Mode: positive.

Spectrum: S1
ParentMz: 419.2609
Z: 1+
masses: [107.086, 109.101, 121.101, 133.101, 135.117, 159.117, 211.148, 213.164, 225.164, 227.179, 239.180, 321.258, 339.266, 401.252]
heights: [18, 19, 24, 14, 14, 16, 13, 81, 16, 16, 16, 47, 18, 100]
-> Tentative formulas, best first: C25H39O3S+ (95% of fragment height). Assuming C25H39O3S+: peaks explained: 401.252 C25H37O2S+, 321.258 C24H33+, 239.180 C18H23+, 227.179 C17H23+, 225.164 C17H21+, 213.164 C16H21+, 211.148 C16H19+, 159.117 C12H15+, 109.101 C8H13+, 107.086 C8H11+. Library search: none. Eluted at 349 s.

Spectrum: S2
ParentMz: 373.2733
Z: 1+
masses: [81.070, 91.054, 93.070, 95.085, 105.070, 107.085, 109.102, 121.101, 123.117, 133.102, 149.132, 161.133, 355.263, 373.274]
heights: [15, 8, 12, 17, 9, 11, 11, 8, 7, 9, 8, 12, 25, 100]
ion: ["C6H9+", "C7H7+", "C7H9+", "C7H11+", "C8H9+", "C8H11+", "C8H13+", null, "C9H15+", null, "C11H17+", "C12H17+", "C24H35O2+ (loss of H2O)", "C24H37O3+ (precursor)"]
-> Tentatively CC(CCC(=O)O)C1CCC2C3CC(=O)C4CC(O)CCC4(C)C3CCC12C or a related isomer (C24H38O4, [M+H-H2O]+). Likely class: Steroids and steroid derivatives. Confidence 0.52. Eluted at 370 s.

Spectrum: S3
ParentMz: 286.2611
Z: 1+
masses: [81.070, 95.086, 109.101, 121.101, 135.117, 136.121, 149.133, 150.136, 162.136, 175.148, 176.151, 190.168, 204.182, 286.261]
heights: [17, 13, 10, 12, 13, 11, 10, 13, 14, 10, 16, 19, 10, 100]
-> Fragments with one fitting formula: 81.070 C6H9+. No confident formula. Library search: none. Eluted at 375 s.

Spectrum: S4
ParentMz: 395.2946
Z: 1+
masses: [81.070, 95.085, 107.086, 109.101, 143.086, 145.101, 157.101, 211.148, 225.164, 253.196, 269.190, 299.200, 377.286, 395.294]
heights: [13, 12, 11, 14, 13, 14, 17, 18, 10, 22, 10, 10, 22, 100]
ion: ["C6H9+", "C7H11+", "C8H11+", "C8H13+", "C11H11+", null, "C12H13+", "C16H19+ (loss of C11H20O2)", "C17H21+ (loss of C10H18O2)", "C19H25+ (loss of C8H14O2)", "C19H25O+ (loss of C8H14O)", "C20H27O2+ (loss of C7H12)", null, "C27H39O2+ (precursor)"]
-> Ion formula C27H39O2+; adduct and structure open. Likely class: Steroids and steroid derivatives. Confidence 1.00. Eluted at 377 s.

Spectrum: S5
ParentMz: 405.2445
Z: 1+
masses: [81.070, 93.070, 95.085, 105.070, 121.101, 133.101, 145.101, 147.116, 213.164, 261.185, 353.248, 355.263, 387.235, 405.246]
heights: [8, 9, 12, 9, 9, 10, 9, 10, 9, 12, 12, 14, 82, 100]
ion: ["C6H9+", "C7H9+", "C7H11+", "C8H9+", null, null, null, null, "C16H21+ (loss of C5H14F2O5)", null, "C21H34FO3+ (loss of HFO2)", null, "C21H33F2O4+ (loss of H2O)", "C21H35F2O5+ (precursor)"]
-> Ion C21H35F2O5+, likely [M+H]+ of C21H34F2O5; structure open. Confidence 0.88. Eluted at 378 s.
Structure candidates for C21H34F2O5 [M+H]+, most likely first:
- cobiprostone, CCC(C)CC(F)(F)C1(O)CCC2C(CC(=O)C2CCCCCCC(=O)O)O1, p=0.46
- CCC(C)CC(F)(F)C(=O)CCC1C(O)CC(=O)C1CCCCCCC(=O)O, p=0.06
- not listed, p=0.48

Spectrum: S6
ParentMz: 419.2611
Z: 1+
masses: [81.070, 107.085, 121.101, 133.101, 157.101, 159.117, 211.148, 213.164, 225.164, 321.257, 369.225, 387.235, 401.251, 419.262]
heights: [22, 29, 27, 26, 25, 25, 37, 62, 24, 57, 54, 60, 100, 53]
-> Neutral losses: H2O to 401.251, CH4O to 387.235. Tentative formulas, best first: C25H39O3S+ (100% of fragment height). Assuming C25H39O3S+: assigned ions: 401.251 C25H37O2S+, 387.235 C24H35O2S+, 369.225 C24H33OS+, 321.257 C24H33+, 225.164 C17H21+, 213.164 C16H21+, 211.148 C16H19+, 159.117 C12H15+, 157.101 C12H13+, 107.085 C8H11+, 81.070 C6H9+. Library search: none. Eluted at 379 s.

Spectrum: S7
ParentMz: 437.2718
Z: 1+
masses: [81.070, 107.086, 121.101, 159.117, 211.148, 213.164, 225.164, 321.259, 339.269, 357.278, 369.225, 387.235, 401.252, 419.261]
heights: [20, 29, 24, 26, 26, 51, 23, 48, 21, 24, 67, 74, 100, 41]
ion: ["C6H9+", "C8H11+", null, "C12H15+", "C16H19+", "C16H21+", "C17H21+", null, "C24H35O+ (loss of CH6O3S)", "C24H37O2+ (loss of CH4O2S)", "C24H33OS+ (loss of CH8O3)", "C24H35O2S+ (loss of CH6O2)", "C25H37O2S+ (loss of 2 H2O)", "C25H39O3S+ (loss of H2O)"]
-> Ion formula probably C25H41O4S+. Confidence 0.53. Eluted at 379 s.

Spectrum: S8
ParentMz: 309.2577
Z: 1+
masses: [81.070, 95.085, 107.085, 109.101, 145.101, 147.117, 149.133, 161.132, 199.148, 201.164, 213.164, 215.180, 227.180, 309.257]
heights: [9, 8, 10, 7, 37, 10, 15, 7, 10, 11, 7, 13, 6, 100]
ion: ["C6H9+", "C7H11+", "C8H11+", "C8H13+", null, null, "C11H17+ (loss of C12H16)", "C12H17+ (loss of C11H16)", "C15H19+ (loss of C8H14)", "C15H21+ (loss of C8H12)", "C16H21+ (loss of C7H12)", "C16H23+ (loss of C7H10)", "C17H23+ (loss of C6H10)", "C23H33+ (precursor)"]
-> Ion formula probably C23H33+. The call may need more than this one scan. Confidence 0.64. Eluted at 394 s.

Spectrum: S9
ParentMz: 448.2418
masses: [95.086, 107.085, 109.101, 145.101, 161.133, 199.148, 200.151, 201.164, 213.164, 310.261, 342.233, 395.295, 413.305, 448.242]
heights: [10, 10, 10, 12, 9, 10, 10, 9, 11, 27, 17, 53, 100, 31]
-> Fragments with one fitting formula: 161.133 C12H17+, 109.101 C8H13+, 107.085 C8H11+, 95.086 C7H11+. No confident formula. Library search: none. Eluted at 395 s.

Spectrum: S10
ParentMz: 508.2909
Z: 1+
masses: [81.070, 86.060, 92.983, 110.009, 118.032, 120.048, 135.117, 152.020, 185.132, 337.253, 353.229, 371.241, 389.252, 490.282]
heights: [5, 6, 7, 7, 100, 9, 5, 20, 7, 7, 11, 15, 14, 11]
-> Ion formula probably C27H42NO8+. Much of the strong signal is not assigned to this ion. Eluted at 403 s.

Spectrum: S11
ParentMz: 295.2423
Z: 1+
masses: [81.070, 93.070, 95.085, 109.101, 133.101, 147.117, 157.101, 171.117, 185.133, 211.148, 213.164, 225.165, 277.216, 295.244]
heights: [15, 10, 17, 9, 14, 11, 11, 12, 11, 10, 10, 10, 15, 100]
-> Fragments with one fitting formula: 171.117 C13H15+, 157.101 C12H13+, 109.101 C8H13+, 95.085 C7H11+, 93.070 C7H9+, 81.070 C6H9+. No confident formula. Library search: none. Eluted at 404 s.

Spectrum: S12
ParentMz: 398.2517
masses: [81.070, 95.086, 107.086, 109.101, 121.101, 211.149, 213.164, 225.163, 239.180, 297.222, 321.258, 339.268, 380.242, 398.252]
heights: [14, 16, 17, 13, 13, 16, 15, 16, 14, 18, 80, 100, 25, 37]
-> Neutral losses: H2O to 380.242. Fragments with one fitting formula: 109.101 C8H13+, 107.086 C8H11+, 95.086 C7H11+, 81.070 C6H9+. Tentative formulas, best first: C25H36NOS+ (86% of fragment height). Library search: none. Eluted at 417 s.

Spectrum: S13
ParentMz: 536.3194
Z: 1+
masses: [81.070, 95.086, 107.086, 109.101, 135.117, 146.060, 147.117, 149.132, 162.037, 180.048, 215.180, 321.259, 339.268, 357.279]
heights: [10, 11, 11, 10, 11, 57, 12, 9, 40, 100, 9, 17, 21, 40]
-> Fragments with one fitting formula: 149.132 C11H17+, 109.101 C8H13+, 107.086 C8H11+, 95.086 C7H11+, 81.070 C6H9+. Tentative formulas, best first: C33H46NO3S+ (100% of fragment height). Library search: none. Eluted at 418 s.

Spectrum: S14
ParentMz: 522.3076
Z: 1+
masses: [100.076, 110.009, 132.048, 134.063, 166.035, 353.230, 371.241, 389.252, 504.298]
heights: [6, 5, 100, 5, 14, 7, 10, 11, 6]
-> Fragments with one fitting formula: 100.076 C5H10NO+. Tentative formulas, best first: C23H49NNaO8S+ (89% of fragment height). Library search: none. Eluted at 419 s.

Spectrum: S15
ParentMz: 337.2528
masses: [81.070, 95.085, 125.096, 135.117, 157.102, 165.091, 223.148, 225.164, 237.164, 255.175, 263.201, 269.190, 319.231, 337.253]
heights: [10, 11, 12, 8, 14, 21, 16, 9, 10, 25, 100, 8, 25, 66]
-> Ion formula probably C24H33O+. The call may need more than this one scan. Much of the strong signal is not assigned to this ion. Eluted at 421 s.

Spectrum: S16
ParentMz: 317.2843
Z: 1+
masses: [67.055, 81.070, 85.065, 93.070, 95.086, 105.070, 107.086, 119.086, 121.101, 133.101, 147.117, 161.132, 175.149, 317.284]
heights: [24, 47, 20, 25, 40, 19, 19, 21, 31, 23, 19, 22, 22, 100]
ion: ["C5H7+", "C6H9+", "C5H9O+", "C7H9+", "C7H11+", "C8H9+", "C8H11+", "C9H11+ (loss of C13H26O)", null, null, null, "C12H17+ (loss of C10H20O)", "C13H19+ (loss of C9H18O)", "C22H37O+ (precursor)"]
-> Tentatively the lipid FA 22:3 (C22H38O2, [M+H-H2O]+). Confidence 0.56. Eluted at 424 s.

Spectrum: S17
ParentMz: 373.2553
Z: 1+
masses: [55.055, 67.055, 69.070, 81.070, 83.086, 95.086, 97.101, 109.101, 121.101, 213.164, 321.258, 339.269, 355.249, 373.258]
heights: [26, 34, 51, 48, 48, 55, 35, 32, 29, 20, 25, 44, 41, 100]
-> Fragments with one fitting formula: 109.101 C8H13+, 97.101 C7H13+, 95.086 C7H11+, 83.086 C6H11+, 81.070 C6H9+, 69.070 C5H9+, 67.055 C5H7+. Tentative formulas, best first: C24H37OS+ (89% of fragment height). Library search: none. Eluted at 443 s.

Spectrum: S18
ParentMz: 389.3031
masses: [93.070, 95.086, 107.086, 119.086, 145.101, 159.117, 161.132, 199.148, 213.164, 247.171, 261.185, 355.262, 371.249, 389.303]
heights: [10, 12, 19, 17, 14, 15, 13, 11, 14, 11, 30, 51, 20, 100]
ion: ["C7H9+", "C7H11+", "C8H11+", "C9H11+", null, "C12H15+", "C12H17+", "C15H19+ (loss of C8H23NaO3)", "C16H21+ (loss of C7H21NaO3)", null, null, null, null, "C23H42NaO3+ (precursor)"]
-> Ion formula probably C23H42NaO3+. Another ion of the same compound would help confirm this. Confidence 0.83. Eluted at 463 s.

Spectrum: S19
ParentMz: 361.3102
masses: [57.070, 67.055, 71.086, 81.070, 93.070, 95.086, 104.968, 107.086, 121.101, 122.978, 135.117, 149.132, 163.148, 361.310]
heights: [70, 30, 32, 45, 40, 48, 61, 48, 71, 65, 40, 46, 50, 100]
ion: ["C4H9+", "C5H7+", "C5H11+", "C6H9+", "C7H9+", "C7H11+", null, "C8H11+", null, null, null, "C11H17+", "C12H19+ (loss of C12H22O2)", "C24H41O2+ (precursor)"]
-> Ion formula probably C24H41O2+. Possibly formed in the source. Confidence 0.58. Eluted at 471 s.

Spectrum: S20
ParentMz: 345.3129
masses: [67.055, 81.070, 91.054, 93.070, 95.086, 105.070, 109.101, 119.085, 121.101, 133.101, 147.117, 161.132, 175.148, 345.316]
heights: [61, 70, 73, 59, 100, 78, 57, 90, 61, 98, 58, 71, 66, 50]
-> Fragments with one fitting formula: 119.085 C9H11+, 109.101 C8H13+, 105.070 C8H9+, 95.086 C7H11+, 93.070 C7H9+, 91.054 C7H7+, 81.070 C6H9+, 67.055 C5H7+. Tentative formulas, best first: C22H42NaO+ (96% of fragment height). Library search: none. Eluted at 473 s.

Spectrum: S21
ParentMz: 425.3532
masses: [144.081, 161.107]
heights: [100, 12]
ion: ["C10H10N+", "C10H13N2+"]
-> Ion C28H45N2O+, likely [M+H]+ of C28H44N2O; structure open. Likely class: Indoles and derivatives. Confidence 0.90. Eluted at 518 s.

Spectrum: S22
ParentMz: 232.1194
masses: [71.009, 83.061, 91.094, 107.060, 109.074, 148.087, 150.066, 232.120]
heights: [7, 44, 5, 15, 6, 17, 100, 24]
ion: [null, "C4H7N2+ (loss of C7H7N3O)", null, "C6H7N2+ (loss of C5H7N3O)", null, "C8H10N3+ (loss of C3H4N2O)", "C7H8N3O+ (loss of C4H6N2)", "C11H14N5O+ (precursor)"]
-> Ion formula probably C11H14N5O+. The call may need more than this one scan. Confidence 0.70. Eluted at 530 s.

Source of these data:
Source given for the study: environmental samples
Acquired on: Q Exactive
Preparation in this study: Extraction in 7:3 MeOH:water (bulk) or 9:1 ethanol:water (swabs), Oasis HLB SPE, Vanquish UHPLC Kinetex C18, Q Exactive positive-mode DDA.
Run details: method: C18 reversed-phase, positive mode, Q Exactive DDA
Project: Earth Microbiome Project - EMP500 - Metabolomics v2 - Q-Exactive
